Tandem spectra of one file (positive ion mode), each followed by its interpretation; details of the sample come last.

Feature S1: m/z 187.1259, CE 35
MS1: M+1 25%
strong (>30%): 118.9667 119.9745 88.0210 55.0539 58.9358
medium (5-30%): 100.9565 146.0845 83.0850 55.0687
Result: Composition C9H19N2S+; not identified further. A better scan would help confirm this. Much of the strong signal is not assigned to this ion. Eluted at 13.2 min.

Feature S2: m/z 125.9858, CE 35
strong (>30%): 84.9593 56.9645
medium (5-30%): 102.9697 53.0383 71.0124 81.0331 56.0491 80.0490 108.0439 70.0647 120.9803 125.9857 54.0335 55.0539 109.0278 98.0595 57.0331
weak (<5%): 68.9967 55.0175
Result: Likely calcium adduct ion: CaC3H4NO2+. Confidence 0.65. The spectrum may be mixed. Eluted at 13.2 min.

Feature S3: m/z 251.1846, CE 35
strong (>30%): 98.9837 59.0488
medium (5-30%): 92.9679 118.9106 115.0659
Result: Composition C12H27O5+; not identified further. A better scan would help confirm this. Much of the strong signal is not assigned to this ion. Eluted at 13.2 min.

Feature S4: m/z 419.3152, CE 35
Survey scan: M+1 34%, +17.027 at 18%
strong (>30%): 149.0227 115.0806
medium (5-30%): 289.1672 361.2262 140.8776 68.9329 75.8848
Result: Composition C26H43O4+; not identified further. A better scan would help confirm this. Much of the strong signal is not assigned to this ion. Eluted at 13.2 min.

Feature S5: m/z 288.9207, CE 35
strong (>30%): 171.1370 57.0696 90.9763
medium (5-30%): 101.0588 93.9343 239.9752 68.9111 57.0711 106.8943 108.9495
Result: Unknown. The spectrum may be mixed. Eluted at 13.2 min.

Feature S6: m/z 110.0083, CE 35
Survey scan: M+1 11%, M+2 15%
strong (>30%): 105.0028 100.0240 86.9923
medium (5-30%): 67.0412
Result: Likely magnesium adduct ion: MgC3H4NO2+. Confidence 0.96. Eluted at 13.2 min.

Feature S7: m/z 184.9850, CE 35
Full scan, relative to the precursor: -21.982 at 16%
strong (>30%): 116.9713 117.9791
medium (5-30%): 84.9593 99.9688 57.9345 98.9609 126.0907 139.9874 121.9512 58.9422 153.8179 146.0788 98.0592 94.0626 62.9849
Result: Likely inorganic or metal-containing ion. Confidence 0.80. Eluted at 13.2 min.

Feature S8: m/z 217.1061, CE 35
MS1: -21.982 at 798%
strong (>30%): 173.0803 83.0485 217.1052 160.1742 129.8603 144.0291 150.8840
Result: Best ion formula, uncertain: C10H17O5+. A better scan would help confirm this. Eluted at 13.2 min.

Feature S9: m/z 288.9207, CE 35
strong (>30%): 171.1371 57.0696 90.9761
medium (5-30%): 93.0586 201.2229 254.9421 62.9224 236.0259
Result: Unknown. Eluted at 13.2 min.

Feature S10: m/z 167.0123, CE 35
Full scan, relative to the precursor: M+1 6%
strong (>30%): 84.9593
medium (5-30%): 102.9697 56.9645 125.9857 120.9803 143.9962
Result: Likely inorganic or metal-containing ion. Confidence 0.80. Eluted at 13.2 min.

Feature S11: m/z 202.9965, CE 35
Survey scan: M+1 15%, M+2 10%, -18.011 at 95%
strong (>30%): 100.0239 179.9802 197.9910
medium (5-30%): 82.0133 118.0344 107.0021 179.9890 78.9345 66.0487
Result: Likely magnesium adduct ion: MgC4H7N2O4S+. Confidence 0.50. Eluted at 13.2 min.

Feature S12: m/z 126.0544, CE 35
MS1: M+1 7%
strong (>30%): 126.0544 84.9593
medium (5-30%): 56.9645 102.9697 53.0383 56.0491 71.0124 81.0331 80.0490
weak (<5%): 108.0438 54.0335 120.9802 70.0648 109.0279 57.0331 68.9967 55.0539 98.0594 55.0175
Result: Ion C6H8NO2+, likely [M+H]+ of C6H7NO2; structure open. Eluted at 13.2 min.

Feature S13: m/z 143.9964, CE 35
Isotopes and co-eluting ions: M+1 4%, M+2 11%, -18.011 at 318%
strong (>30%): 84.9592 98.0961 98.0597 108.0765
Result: Likely inorganic or metal-containing ion. A better scan would help confirm this. Confidence 0.78. Eluted at 13.2 min.

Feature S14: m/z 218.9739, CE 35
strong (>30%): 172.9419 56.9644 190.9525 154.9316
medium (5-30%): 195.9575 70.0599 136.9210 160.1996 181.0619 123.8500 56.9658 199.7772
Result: Likely inorganic or metal-containing ion. Confidence 0.80. Eluted at 13.2 min.

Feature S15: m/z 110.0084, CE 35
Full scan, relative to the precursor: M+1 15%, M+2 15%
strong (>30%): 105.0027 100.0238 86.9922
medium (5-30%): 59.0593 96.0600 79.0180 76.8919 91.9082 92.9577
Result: Likely magnesium adduct ion: MgC3H4NO2+. Confidence 0.96. Eluted at 13.2 min.

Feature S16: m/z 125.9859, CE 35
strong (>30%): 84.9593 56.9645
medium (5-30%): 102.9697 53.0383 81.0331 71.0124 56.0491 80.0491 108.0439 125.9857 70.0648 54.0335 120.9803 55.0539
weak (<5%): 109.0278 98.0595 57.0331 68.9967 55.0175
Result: Likely calcium adduct ion: CaC3H4NO2+. Confidence 0.65. The spectrum may be mixed. Eluted at 13.2 min.

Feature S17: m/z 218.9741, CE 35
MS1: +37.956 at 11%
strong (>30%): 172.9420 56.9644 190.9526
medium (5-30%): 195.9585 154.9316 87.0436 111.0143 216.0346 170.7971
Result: Likely inorganic or metal-containing ion. Confidence 0.80. Eluted at 13.2 min.

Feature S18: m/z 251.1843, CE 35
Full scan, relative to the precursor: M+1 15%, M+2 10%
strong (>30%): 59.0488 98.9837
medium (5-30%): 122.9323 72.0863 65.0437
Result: Composition C12H27O5+; not identified further. A better scan would help confirm this. Much of the strong signal is not assigned to this ion. Eluted at 13.2 min.

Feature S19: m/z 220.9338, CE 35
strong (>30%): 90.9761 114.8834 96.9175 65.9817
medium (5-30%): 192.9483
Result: Likely inorganic or metal-containing ion. Confidence 0.65. Eluted at 13.2 min.

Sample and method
Species: Homo sapiens
Acquired on: Obitrap ID-X Tribrid
Study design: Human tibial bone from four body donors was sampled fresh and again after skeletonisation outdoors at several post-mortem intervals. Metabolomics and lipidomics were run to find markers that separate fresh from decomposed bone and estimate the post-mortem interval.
Clinical group: deceased body donor
Time: 790 days post-mortem
Decomposition stage: Skeletonised
Method: HILIC, positive ESI, metabolomics
Material: tibial bone
Dataset: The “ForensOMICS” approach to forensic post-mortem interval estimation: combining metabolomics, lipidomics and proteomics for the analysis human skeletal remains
